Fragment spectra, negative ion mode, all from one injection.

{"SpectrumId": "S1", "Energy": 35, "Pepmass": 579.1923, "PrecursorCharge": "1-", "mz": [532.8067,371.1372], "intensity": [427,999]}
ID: Tentative composition C24H35O16-. Observed at 2480 s.

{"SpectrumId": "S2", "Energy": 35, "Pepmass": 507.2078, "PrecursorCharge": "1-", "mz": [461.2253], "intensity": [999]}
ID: Tentative composition C22H35O13-. This scan alone may not settle the call. Some main peaks are unassigned, so the spectrum may be mixed. Observed at 2486 s.

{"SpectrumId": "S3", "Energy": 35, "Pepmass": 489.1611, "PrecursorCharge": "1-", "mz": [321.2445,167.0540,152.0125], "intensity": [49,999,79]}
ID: Tentative composition C21H29O13-. This scan alone may not settle the call. Some main peaks are unassigned, so the spectrum may be mixed. Observed at 2489 s.

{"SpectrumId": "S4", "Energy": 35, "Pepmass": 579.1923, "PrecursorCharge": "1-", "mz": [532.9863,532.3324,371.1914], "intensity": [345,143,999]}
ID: Tentative composition C24H35O16-. This scan alone may not settle the call. Observed at 2476 s.

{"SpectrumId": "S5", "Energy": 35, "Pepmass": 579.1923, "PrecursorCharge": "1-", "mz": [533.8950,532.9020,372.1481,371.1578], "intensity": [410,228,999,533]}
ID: Tentative composition C24H35O16-. This scan alone may not settle the call. Observed at 2473 s.

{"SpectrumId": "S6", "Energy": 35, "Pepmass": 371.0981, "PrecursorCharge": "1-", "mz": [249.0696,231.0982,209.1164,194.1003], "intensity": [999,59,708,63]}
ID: Tentative composition C16H19O10-. This scan alone may not settle the call. Some main peaks are unassigned, so the spectrum may be mixed. Observed at 2471 s.

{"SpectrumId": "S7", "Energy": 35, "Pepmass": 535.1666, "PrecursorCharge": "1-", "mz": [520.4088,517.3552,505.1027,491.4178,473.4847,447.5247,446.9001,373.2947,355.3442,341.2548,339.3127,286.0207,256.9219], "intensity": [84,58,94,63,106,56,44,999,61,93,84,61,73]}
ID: Tentative composition C22H31O15-. Some main peaks are unassigned, so the spectrum may be mixed. Observed at 2487 s.

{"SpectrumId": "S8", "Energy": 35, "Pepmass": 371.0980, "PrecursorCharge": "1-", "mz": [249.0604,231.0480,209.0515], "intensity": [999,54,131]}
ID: Tentative composition C16H19O10-. Observed at 2482 s.

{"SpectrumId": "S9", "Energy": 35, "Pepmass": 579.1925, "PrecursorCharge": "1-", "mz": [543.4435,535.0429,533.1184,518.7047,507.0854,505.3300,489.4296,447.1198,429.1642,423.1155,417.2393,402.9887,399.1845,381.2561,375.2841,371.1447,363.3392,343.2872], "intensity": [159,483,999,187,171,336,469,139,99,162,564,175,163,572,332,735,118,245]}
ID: Tentative composition C24H35O16-. This scan alone may not settle the call. Some main peaks are unassigned, so the spectrum may be mixed. Observed at 2485 s.

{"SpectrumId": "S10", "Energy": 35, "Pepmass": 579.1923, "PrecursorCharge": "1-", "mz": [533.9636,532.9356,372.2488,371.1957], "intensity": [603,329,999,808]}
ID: Tentative composition C24H35O16-. This scan alone may not settle the call. Some main peaks are unassigned, so the spectrum may be mixed. Observed at 2469 s.

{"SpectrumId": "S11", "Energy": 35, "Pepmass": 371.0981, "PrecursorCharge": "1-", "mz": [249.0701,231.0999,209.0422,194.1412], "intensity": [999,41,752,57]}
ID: Tentative composition C16H19O10-. This scan alone may not settle the call. Some main peaks are unassigned, so the spectrum may be mixed. Observed at 2474 s.

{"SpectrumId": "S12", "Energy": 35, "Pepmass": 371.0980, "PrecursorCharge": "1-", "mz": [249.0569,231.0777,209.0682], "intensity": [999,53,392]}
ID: Tentative composition C16H19O10-. This scan alone may not settle the call. Some main peaks are unassigned, so the spectrum may be mixed. Observed at 2477 s.

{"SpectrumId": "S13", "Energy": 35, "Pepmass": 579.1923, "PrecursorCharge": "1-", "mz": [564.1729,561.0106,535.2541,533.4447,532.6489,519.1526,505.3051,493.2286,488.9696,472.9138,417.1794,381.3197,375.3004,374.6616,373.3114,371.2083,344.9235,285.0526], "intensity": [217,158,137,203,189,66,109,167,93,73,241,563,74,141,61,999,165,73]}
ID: Tentative composition C24H35O16-. This scan alone may not settle the call. Some main peaks are unassigned, so the spectrum may be mixed. Observed at 2483 s.

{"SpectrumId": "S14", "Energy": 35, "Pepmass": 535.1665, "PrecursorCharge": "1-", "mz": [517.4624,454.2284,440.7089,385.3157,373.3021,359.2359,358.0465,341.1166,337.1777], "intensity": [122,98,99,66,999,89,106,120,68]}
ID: Tentative composition C22H31O15-. This ion alone may not settle the call. Some main peaks are unassigned, so the spectrum may be mixed. Observed at 2488 s.

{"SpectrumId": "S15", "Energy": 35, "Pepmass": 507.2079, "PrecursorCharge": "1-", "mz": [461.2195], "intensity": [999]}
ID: Tentative composition C22H35O13-. This scan alone may not settle the call. Some main peaks are unassigned, so the spectrum may be mixed. Observed at 2490 s.

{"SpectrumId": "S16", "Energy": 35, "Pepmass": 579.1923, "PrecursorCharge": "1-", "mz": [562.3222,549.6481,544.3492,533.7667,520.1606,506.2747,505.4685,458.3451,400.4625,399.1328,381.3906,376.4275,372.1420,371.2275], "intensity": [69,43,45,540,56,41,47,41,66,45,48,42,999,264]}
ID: Tentative composition C24H35O16-. This scan alone may not settle the call. Observed at 2477 s.
Peaks:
- 372.1420 = C17H24O9-•

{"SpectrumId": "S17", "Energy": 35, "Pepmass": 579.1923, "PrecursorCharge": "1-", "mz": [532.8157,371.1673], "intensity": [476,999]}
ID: Tentative composition C24H35O16-. This scan alone may not settle the call. Some main peaks are unassigned, so the spectrum may be mixed. Observed at 2478 s.

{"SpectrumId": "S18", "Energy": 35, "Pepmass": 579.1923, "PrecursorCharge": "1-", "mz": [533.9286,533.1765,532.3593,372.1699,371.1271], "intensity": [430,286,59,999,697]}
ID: Tentative composition C24H35O16-. This scan alone may not settle the call. Some main peaks are unassigned, so the spectrum may be mixed. Observed at 2472 s.

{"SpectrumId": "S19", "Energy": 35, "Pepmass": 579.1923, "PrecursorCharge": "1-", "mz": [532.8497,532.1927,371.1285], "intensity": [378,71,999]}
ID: Tentative composition C24H35O16-. This scan alone may not settle the call. Some main peaks are unassigned, so the spectrum may be mixed. Observed at 2471 s.

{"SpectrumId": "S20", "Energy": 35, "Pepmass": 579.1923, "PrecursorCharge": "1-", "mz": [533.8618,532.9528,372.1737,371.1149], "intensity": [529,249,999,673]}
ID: Tentative composition C24H35O16-. This scan alone may not settle the call. Some main peaks are unassigned, so the spectrum may be mixed. Observed at 2475 s.

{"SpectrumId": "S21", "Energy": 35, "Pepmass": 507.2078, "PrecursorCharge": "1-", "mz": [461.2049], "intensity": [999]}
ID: Tentative composition C22H35O13-. Observed at 2486 s.
Peaks:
- 461.2049 = C21H33O11-

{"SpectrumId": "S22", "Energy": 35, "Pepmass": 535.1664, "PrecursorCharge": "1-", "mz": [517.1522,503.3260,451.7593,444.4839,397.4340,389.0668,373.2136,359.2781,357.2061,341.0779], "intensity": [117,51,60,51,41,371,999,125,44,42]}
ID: Tentative composition C22H31O15-. This ion alone may not settle the call. Some main peaks are unassigned, so the spectrum may be mixed. Observed at 2490 s.

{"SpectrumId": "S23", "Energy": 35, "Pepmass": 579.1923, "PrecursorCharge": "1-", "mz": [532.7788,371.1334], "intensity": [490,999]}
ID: Tentative composition C24H35O16-. Observed at 2475 s.
Peaks:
- 371.1334 = C17H23O9-

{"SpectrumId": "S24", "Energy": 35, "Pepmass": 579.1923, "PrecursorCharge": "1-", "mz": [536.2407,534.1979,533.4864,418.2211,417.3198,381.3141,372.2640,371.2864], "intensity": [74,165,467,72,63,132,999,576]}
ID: Tentative composition C24H35O16-. This scan alone may not settle the call. Some main peaks are unassigned, so the spectrum may be mixed. Observed at 2479 s.

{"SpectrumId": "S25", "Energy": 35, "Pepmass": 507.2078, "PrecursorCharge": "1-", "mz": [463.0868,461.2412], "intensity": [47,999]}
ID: Tentative composition C22H35O13-. This scan alone may not settle the call. Some main peaks are unassigned, so the spectrum may be mixed. Observed at 2484 s.

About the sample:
Listed for the study as a whole: Petroselinum crispum, blank sample
Acquired on: LTQ-FT (Thermo Fisher Scientific)
Sample: cultivar: Paramount; organism: Petroselinum crispum; tissue: root
Dataset: LC-MS analysis of parsley
